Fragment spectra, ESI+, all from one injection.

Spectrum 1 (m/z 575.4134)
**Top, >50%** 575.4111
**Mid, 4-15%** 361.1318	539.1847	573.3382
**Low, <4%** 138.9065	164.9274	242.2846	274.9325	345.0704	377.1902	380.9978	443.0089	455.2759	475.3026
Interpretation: Ion formula probably C29H60NaO9+. This ion alone may not settle the call. tR 410 s.

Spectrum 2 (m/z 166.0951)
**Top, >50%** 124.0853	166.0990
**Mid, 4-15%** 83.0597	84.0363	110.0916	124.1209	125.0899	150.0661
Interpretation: Neutral losses: C2H2O to 124.0853. Fragments with one fitting formula: 83.0597 C4H7N2+. No formula scored well. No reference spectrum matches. tR 418 s.

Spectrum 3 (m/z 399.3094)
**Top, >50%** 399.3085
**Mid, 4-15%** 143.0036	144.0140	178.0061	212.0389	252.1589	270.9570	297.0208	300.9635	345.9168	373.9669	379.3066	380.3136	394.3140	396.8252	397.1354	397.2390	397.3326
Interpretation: Ion formula probably C21H44NaO5+. This ion alone may not settle the call. tR 405 s.

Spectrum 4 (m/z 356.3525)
**Top, >50%** 338.3401 [C22H44NO+]
**High, 15-50%** 313.2902	321.3203	339.3467	354.3180
**Mid, 4-15%** 77.0036	93.0369	95.0849 [C7H11+]	97.0984	101.0428	109.1006 [C8H13+]	119.0667	153.1685	193.0711	243.2844	244.8662	282.2783 [C18H36NO+]	303.3086	310.3165	314.2945	321.2596	331.3041	332.3078	333.3037
**Low, <4%** 89.0417	95.0135	115.0305	121.1004	133.0820	137.1290	149.1332	156.1368	170.1535	237.2109	296.3295	337.7462
Interpretation: C22H46NO2+; most likely C22H45NO2 as [M+H]+. No structure assigned. tR 428 s.

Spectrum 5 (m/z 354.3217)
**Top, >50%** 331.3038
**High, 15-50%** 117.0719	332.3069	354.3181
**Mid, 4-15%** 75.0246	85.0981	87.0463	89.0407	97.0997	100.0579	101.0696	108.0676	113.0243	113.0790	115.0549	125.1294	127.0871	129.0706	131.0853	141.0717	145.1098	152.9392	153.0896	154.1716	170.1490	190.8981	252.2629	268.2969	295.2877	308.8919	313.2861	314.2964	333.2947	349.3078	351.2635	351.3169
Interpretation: Fragments with one fitting formula: 131.0853 C10H11+, 127.0871 C6H11N2O+. No formula scored well. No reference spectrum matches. tR 437 s.

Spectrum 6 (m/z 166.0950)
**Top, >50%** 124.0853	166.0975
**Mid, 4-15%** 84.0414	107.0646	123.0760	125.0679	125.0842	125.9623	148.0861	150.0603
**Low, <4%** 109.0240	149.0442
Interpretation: Neutral losses: C2H2O to 124.0853. Fragments with one fitting formula: 148.0861 C8H10N3+. No formula scored well. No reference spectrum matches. tR 445 s.

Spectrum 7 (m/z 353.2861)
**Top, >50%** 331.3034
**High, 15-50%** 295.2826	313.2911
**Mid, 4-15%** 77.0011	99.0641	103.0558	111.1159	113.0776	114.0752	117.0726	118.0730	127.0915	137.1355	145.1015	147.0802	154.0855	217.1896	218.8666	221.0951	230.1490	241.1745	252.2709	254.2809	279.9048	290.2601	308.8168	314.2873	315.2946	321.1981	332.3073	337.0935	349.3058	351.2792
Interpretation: Fragments with one fitting formula: 145.1015 C11H13+, 111.1159 C8H15+. No formula scored well. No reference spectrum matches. tR 451 s.

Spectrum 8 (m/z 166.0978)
**Top, >50%** 124.0866 [C6H10N3+]	166.0974 [C8H12N3O+ (precursor)]
**High, 15-50%** 83.0620
**Mid, 4-15%** 84.0431	123.0814	125.0812	142.9663	148.0843	151.0613
Interpretation: C8H12N3O+; most likely C8H11N3O as [M+H]+. No structure assigned. This scan alone may not settle the call. tR 429 s.
Structure candidates for C8H11N3O [M+H]+, most likely first: 0.06 N-(2,5-dimethylpyrimidin-4-yl)acetamide, CC(=O)Nc1nc(C)ncc1C (in silico) | 0.04 N-(2,6-dimethylpyrimidin-4-yl)acetamide, CC(=O)Nc1cc(C)nc(C)n1 (in silico) | 0.04 N-(4,6-dimethylpyrimidin-2-yl)acetamide, CC(=O)Nc1nc(C)cc(C)n1 | 0.86 something else

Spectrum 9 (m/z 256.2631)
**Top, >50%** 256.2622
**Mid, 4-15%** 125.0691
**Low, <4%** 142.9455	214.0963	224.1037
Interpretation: Ion formula probably C16H34NO+. tR 424 s.

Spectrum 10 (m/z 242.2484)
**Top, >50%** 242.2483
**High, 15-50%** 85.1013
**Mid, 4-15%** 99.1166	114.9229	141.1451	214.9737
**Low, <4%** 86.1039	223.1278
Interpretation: Ion formula probably C15H32NO+. tR 418 s.

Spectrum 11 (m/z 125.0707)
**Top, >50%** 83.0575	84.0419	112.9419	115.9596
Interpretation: Ion formula probably C6H9N2O+. This scan alone may not settle the call. tR 416 s.

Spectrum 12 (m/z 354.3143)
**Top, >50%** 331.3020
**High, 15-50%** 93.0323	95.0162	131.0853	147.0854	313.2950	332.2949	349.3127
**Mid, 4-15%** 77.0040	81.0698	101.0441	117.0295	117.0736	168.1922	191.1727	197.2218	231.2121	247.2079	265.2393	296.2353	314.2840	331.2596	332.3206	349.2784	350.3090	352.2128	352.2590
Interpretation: Fragments with one fitting formula: 131.0853 C10H11+, 81.0698 C6H9+. No formula scored well. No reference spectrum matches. tR 443 s.

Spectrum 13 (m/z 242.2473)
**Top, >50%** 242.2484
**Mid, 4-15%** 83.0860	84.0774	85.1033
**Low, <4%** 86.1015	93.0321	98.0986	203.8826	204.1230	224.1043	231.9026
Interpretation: Ion formula probably C15H32NO+. tR 454 s.

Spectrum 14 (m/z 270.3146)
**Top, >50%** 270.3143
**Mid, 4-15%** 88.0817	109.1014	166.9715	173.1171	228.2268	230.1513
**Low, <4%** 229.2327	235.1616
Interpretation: Ion formula probably C18H40N+. tR 441 s.

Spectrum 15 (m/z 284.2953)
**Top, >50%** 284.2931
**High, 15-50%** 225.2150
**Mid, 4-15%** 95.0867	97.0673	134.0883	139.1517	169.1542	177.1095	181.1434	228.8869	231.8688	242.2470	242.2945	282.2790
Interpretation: C18H38NO+; most likely C18H37NO as [M+H]+. No structure assigned. tR 451 s.

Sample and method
Instrument: maXis
Study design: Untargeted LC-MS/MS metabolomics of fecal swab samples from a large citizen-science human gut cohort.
Run type: blank
Title: AmericanGut3K dataset
